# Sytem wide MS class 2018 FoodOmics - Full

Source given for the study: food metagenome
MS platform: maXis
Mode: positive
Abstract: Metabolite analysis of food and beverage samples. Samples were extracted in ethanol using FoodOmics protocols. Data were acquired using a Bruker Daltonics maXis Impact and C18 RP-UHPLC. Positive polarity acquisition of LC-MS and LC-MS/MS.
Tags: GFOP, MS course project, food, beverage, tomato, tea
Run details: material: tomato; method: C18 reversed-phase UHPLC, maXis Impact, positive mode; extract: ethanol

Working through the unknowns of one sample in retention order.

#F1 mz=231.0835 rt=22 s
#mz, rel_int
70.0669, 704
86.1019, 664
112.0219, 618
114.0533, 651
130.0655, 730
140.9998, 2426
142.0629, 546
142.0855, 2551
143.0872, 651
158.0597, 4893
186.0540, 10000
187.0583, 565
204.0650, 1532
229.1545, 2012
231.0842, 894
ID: Tentative composition C8H16NaO6+. This ion alone may not settle the call. Much of the strong signal is not assigned to this ion.

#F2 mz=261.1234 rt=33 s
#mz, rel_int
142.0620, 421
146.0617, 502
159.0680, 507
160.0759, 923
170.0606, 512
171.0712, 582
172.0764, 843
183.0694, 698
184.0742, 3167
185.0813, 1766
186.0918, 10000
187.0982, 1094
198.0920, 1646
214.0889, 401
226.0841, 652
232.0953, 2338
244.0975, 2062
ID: Mass differences fit NH3 to 244.0975, C2H5NO2 to 186.0918.

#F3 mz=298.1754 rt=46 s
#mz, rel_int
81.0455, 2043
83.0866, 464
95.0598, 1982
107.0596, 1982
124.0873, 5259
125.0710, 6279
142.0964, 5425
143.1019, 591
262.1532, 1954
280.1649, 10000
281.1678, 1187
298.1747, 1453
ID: Likely formula C14H23N3O4 ([M+H]+, ion C14H24N3O4+).
Chance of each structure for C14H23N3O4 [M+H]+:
  0.17 O=C(O)CCCCCCC(=O)NC(CO)Cc1cnc[nH]1 (in silico)
  0.83 none of these
Assigned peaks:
  81.0455 C4H5N2+
  95.0598 C5H7N2+
  107.0596 C6H7N2+
  124.0873 C6H10N3+
  125.0710 C6H9N2O+
  142.0964 C6H12N3O+
  280.1649 C14H22N3O3+
  298.1747 precursor

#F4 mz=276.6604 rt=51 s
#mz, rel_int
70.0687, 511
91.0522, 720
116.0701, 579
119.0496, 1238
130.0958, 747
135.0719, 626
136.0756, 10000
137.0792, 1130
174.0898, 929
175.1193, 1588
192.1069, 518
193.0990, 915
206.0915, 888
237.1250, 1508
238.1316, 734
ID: Unknown.

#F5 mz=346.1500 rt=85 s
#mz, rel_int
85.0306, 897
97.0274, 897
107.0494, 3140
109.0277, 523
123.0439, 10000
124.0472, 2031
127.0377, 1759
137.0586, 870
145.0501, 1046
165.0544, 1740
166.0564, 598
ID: Small ions: 123.0439 C7H7O2+, 107.0494 C7H7O+.

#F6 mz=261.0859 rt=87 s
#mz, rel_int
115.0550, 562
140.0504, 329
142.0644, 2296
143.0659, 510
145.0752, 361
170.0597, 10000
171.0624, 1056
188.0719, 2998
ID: Tentatively O=C(O)C1Cc2c([nH]c3ccccc23)C(C(=O)O)N1 (C13H12N2O4, [M+H]+).
Chance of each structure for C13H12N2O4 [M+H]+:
  0.59 O=C(O)C1Cc2c([nH]c3ccccc23)C(C(=O)O)N1
  0.41 none of these
Assigned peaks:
  115.0550 C9H7+
  142.0644 C10H8N+
  170.0597 C11H8NO+

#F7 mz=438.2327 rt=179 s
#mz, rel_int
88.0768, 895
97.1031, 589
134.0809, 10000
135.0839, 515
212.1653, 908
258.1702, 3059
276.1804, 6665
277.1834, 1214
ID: Tentative composition C19H36NO10+. Class: Fatty Acyls.
Assigned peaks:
  134.0809 C5H12NO3+
  258.1702 C13H24NO4+
  276.1804 C13H26NO5+

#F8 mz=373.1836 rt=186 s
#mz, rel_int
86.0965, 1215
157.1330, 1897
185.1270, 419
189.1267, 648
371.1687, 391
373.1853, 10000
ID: Candidate ion formulas, none certain: C14H25N6O6+ (score 0.08, explains 86%). Small ions: 157.1330 C8H17N2O+, 86.0965 C5H12N+. Possible markers: 86.0965 (leucine or isoleucine immonium).

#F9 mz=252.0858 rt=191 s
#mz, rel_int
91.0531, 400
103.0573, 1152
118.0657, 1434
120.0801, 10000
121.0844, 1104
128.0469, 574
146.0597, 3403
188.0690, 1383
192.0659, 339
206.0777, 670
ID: Tentatively n-carboxyacetyl-d-phenylalanine, O=C(O)CC(=O)NC(Cc1ccccc1)C(=O)O (C12H13NO5, [M+H]+).
Chance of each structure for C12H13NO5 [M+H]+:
  0.52 n-carboxyacetyl-d-phenylalanine, O=C(O)CC(=O)NC(Cc1ccccc1)C(=O)O
  0.48 none of these
Assigned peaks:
  91.0531 C7H7+
  118.0657 C8H8N+
  120.0801 C8H10N+
  146.0597 C9H8NO+

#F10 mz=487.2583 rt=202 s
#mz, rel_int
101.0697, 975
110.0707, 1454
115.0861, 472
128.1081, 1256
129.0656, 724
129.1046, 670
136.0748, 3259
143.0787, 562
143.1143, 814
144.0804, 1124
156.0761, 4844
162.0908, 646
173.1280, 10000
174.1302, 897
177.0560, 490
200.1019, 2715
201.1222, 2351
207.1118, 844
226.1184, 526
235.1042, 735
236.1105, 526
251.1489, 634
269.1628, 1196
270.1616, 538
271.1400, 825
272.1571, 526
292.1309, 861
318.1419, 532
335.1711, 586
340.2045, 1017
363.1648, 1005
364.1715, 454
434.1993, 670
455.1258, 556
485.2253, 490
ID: Candidate ion formulas, none certain: C22H39N4O6S+ (score 0.11, explains 84%). Small ions: 173.1280 C8H17N2O2+, 156.0761 C6H10N3O2+, 144.0804 C10H10N+, 129.0656 C5H9N2O2+, 110.0707 C5H8N3+.

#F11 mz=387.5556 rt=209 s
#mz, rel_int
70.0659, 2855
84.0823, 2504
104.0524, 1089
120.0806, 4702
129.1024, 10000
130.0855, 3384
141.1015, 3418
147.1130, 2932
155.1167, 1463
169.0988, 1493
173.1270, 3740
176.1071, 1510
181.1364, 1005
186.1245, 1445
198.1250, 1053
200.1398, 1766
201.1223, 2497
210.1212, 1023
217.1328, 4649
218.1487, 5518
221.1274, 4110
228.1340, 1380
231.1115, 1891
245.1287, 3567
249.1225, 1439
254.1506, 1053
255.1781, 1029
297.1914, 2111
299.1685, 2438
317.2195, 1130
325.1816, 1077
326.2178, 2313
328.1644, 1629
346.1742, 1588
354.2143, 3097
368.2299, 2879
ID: Small ions: 147.1130 C6H15N2O2+, 129.1024 C6H13N2O+, 120.0806 C8H10N+. Possible markers: 120.0806 (phenylalanine immonium).

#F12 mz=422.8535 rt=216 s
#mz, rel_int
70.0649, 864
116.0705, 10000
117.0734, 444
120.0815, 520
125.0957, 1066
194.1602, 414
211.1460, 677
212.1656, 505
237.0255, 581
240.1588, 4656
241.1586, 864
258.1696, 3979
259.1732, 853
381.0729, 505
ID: Small ions: 125.0957 C8H13O+, 116.0705 C5H10NO2+, 70.0649 C4H8N+.

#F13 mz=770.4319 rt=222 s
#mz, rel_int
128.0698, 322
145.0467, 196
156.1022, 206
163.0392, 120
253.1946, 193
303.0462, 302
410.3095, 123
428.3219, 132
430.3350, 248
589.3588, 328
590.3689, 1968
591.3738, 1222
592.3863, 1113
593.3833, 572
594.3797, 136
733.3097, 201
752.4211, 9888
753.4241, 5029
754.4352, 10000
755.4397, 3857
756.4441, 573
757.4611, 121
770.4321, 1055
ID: Mass differences fit H2O to 752.4211, C6H12O6 to 590.3689.

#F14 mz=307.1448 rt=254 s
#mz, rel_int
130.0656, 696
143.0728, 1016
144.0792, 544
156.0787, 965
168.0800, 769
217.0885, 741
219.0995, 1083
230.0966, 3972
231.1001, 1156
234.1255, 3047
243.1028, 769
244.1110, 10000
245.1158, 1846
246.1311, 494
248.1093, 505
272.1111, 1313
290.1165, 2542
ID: Tentatively O=C(O)C1Cc2c([nH]c3ccccc23)C(Cc2ccccc2)N1 (C19H18N2O2, [M+H]+).
Chance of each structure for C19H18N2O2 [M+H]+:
  0.68 O=C(O)C1Cc2c([nH]c3ccccc23)C(Cc2ccccc2)N1
  0.32 none of these
Assigned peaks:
  130.0656 C9H8N+
  143.0728 C10H9N+•
  168.0800 C12H10N+
  230.0966 C17H12N+
  244.1110 C18H14N+
  290.1165 C19H16NO2+

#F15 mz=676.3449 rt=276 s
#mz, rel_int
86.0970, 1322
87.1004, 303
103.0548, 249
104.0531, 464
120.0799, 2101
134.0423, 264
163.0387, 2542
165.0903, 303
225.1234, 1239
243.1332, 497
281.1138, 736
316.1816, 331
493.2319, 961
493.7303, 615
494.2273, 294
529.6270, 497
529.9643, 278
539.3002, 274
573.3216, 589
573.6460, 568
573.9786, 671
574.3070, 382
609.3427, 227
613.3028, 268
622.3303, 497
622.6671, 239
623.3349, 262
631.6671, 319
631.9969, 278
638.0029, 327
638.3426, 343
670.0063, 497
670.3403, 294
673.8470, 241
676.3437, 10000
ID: Small ions: 120.0799 C8H10N+, 103.0548 C8H7+. Possible markers: 120.0799 (phenylalanine immonium).
